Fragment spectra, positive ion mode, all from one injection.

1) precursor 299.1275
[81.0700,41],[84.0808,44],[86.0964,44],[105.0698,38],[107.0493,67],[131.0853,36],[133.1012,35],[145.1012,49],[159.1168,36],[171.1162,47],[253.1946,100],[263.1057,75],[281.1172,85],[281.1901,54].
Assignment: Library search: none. No confident formula. Losses from the precursor: H2O to 281.1172, 2 H2O to 263.1057. By mass alone: 171.1162 C13H15+, 159.1168 C12H15+, 145.1012 C11H13+, 133.1012 C10H13+, 131.0853 C10H11+, 107.0493 C7H7O+, 105.0698 C8H9+, 86.0964 C5H12N+, 84.0808 C5H10N+, 81.0700 C6H9+. Often a marker: 86.0964 (leucine or isoleucine immonium), 84.0808 (lysine or pipecolate immonium); isomers are possible. Observed at 198 s.

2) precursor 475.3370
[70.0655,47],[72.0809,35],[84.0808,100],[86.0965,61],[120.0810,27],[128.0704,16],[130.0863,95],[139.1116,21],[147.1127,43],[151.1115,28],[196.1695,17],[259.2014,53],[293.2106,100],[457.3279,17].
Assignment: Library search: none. Tentative formulas, best first: C24H47N2O7+, score 0.62. Top candidate: [M+H]+ of C24H46N2O7. Assuming C24H47N2O7+: assigned ions: 457.3279 C24H45N2O6+, 259.2014 C13H27N2O3+, 196.1695 C12H22NO+, 151.1115 C10H15O+, 147.1127 C6H15N2O2+, 139.1116 C9H15O+, 130.0863 C6H12NO2+, 128.0704 C6H10NO2+, 120.0810 C8H10N+, 86.0965 C5H12N+, 84.0808 C5H10N+, 72.0809 C4H10N+, 70.0655 C4H8N+. Losses from the precursor: H2O to 457.3279. Observed at 198 s.

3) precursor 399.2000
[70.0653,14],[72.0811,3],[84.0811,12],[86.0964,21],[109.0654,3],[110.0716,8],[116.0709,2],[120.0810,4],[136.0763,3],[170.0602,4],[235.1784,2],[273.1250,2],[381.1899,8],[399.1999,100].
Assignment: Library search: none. Tentative formulas, best first: C19H28N4NaO4+, score 0.12. Losses from the precursor: H2O to 381.1899. By mass alone: 136.0763 C8H10NO+, 120.0810 C8H10N+, 116.0709 C5H10NO2+, 109.0654 C7H9O+, 86.0964 C5H12N+, 84.0811 C5H10N+, 72.0811 C4H10N+, 70.0653 C4H8N+. Often a marker: 136.0763 (tyrosine immonium), 120.0810 (phenylalanine immonium), 86.0964 (leucine or isoleucine immonium); isomers are possible. Observed at 198 s.

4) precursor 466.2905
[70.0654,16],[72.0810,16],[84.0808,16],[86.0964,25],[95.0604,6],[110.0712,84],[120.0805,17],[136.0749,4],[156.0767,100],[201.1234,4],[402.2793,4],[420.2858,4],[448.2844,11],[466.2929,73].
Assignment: Tentative composition C24H40N3O6+. Observed at 199 s.
Peak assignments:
  70.0654 C4H8N+
  72.0810 C4H10N+
  84.0808 C5H10N+
  86.0964 C5H12N+
  95.0604 C5H7N2+
  110.0712 C5H8N3+
  120.0805 C8H10N+
  156.0767 C6H10N3O2+
  201.1234 C9H17N2O3+
  466.2929 C24H40N3O6+ precursor

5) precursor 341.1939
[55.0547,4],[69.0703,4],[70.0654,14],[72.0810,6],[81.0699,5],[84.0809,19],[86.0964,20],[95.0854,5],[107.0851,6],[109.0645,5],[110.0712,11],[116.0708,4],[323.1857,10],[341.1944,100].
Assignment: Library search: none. No confident formula. By mass alone: 116.0708 C5H10NO2+, 110.0712 C5H8N3+, 107.0851 C8H11+, 95.0854 C7H11+, 86.0964 C5H12N+, 84.0809 C5H10N+, 81.0699 C6H9+, 72.0810 C4H10N+, 70.0654 C4H8N+, 69.0703 C5H9+, 55.0547 C4H7+. Often a marker: 110.0712 (histidine immonium), 86.0964 (leucine or isoleucine immonium), 84.0809 (lysine or pipecolate immonium); isomers are possible. Observed at 199 s.

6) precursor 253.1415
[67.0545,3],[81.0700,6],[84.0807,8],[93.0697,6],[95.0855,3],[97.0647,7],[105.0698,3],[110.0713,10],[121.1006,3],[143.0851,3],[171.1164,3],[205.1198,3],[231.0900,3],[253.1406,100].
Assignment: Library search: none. Tentative formulas, best first: C10H17N6O2+, score 0.38. Losses from the precursor: C5H8O4 to 121.1006. By mass alone: 121.1006 C9H13+, 110.0713 C5H8N3+, 105.0698 C8H9+, 97.0647 C6H9O+, 95.0855 C7H11+, 93.0697 C7H9+, 84.0807 C5H10N+, 81.0700 C6H9+, 67.0545 C5H7+. Often a marker: 110.0713 (histidine immonium), 84.0807 (lysine or pipecolate immonium); isomers are possible. Observed at 199 s.

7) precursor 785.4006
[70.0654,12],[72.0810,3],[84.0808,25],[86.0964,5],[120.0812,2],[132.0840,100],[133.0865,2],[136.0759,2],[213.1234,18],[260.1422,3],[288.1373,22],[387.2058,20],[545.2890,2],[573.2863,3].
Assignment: Likely formula C38H56N8O8S ([M+H]+, ion C38H57N8O8S+). Observed at 199 s.
Chance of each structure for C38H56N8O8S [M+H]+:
  CSCCC(C(=O)NC(CCC(N)=O)C(=O)NC(C(=O)NC(Cc1c[nH]c2ccccc12)C(=O)N1CCCC1C(=O)N1CCCC1C(=O)O)C(C)C)N(C)C (in silico): 0.10
  none of these: 0.90
Peak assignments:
  70.0654 C4H8N+
  84.0808 C5H10N+
  86.0964 C5H12N+
  132.0840 C6H14NS+

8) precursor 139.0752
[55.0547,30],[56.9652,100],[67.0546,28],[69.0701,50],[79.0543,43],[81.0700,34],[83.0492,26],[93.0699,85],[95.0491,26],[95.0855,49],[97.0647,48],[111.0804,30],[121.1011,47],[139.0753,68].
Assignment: The ion is C8H11O2+. Observed at 200 s.
Peak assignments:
  55.0547 C4H7+ loss of C4H4O2
  67.0546 C5H7+ loss of C3H4O2
  69.0701 C5H9+ loss of C3H2O2
  79.0543 C6H7+ loss of C2H4O2
  81.0700 C6H9+ loss of C2H2O2
  83.0492 C5H7O+ loss of C3H4O
  93.0699 C7H9+ loss of CH2O2
  95.0491 C6H7O+ loss of C2H4O
  95.0855 C7H11+ loss of CO2
  97.0647 C6H9O+ loss of C2H2O
  111.0804 C7H11O+ loss of CO
  139.0753 C8H11O2+ precursor

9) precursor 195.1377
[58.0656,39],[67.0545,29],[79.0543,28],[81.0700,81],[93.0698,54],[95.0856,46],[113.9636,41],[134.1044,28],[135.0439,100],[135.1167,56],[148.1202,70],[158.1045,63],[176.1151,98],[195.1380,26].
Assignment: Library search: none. No confident formula. Losses from the precursor: C2H4O2 to 135.1167. By mass alone: 135.1167 C10H15+, 95.0856 C7H11+, 93.0698 C7H9+, 81.0700 C6H9+, 79.0543 C6H7+, 67.0545 C5H7+, 58.0656 C3H8N+. Observed at 200 s.

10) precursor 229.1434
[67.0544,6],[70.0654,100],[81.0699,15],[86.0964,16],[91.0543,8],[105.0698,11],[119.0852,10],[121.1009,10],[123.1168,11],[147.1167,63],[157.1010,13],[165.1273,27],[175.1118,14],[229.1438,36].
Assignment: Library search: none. No confident formula. Losses from the precursor: 3 H2O to 175.1118, CH2O2 + H2O to 165.1273. By mass alone: 165.1273 C11H17O+, 123.1168 C9H15+, 121.1009 C9H13+, 86.0964 C5H12N+, 81.0699 C6H9+, 70.0654 C4H8N+, 67.0544 C5H7+. Often a marker: 86.0964 (leucine or isoleucine immonium), 70.0654 (proline immonium); isomers are possible. Observed at 201 s.

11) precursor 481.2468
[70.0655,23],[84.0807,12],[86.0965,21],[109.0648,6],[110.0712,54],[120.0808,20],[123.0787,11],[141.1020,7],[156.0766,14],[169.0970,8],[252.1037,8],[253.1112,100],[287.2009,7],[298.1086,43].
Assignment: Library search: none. No confident formula. By mass alone: 156.0766 C6H10N3O2+, 120.0808 C8H10N+, 110.0712 C5H8N3+, 109.0648 C7H9O+, 86.0965 C5H12N+, 84.0807 C5H10N+, 70.0655 C4H8N+. Often a marker: 120.0808 (phenylalanine immonium), 110.0712 (histidine immonium), 86.0965 (leucine or isoleucine immonium); isomers are possible. Observed at 201 s.

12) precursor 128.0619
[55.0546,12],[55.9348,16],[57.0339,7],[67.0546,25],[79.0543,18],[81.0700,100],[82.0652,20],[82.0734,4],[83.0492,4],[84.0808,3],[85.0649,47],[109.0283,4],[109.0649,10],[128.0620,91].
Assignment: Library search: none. No confident formula. By mass alone: 67.0546 C5H7+. Observed at 202 s.

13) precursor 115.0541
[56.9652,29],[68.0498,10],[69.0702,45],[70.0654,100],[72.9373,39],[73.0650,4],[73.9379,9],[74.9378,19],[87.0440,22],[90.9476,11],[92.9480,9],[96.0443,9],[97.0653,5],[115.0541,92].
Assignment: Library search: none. No confident formula. Observed at 202 s.

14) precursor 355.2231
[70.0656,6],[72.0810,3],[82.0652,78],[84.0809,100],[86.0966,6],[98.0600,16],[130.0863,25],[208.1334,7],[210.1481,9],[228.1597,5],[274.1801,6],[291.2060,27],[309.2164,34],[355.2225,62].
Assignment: Tentative composition C18H31N2O5+. A better scan would help confirm this. Observed at 203 s.
Peak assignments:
  70.0656 C4H8N+
  82.0652 C5H8N+
  84.0809 C5H10N+
  86.0966 C5H12N+
  98.0600 C5H8NO+
  130.0863 C6H12NO2+
  208.1334 C12H18NO2+ loss of C6H13NO3
  210.1481 C12H20NO2+ loss of C6H11NO3
  228.1597 C12H22NO3+ loss of C6H9NO2
  274.1801 C17H24NO2+ loss of CH7NO3
  291.2060 C17H27N2O2+ loss of CH2O2 + H2O
  309.2164 C17H29N2O3+ loss of CH2O2
  355.2225 C18H31N2O5+ precursor

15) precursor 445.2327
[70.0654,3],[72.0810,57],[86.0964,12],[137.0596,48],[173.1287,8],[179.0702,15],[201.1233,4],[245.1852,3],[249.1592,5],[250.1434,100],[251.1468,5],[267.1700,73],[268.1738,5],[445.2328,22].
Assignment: Tentatively JBIR-94, COc1cc(CCC(=O)NCCCCNC(=O)CCc2ccc(O)c(OC)c2)ccc1O (C24H32N2O6, [M+H]+). Likely class: Phenols. Observed at 203 s.
Chance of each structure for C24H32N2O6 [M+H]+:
  JBIR-94, COc1cc(CCC(=O)NCCCCNC(=O)CCc2ccc(O)c(OC)c2)ccc1O: 0.69
  none of these: 0.31
Peak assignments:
  72.0810 C4H10N+
  86.0964 C5H12N+
  137.0596 C8H9O2+
  173.1287 C8H17N2O2+
  179.0702 C10H11O3+
  249.1592 C14H21N2O2+ loss of C10H12O4
  250.1434 C14H20NO3+ loss of C10H13NO3
  267.1700 C14H23N2O3+ loss of C10H10O3
  445.2328 C24H33N2O6+ precursor

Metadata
Sample origin: Mus musculus
Instrument: Q Exactive
Extract: methanol-water (1:1)
Method: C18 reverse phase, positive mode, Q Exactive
Strain: C57BL/6N
Treatment: BBS (control)
Sleep: sleep deprivation
Latitude and longitude as deposited: 42.06 N, 87.67 W
Material: stool
Time: necropsy
Study: ONR Primary - Stool
MassIVE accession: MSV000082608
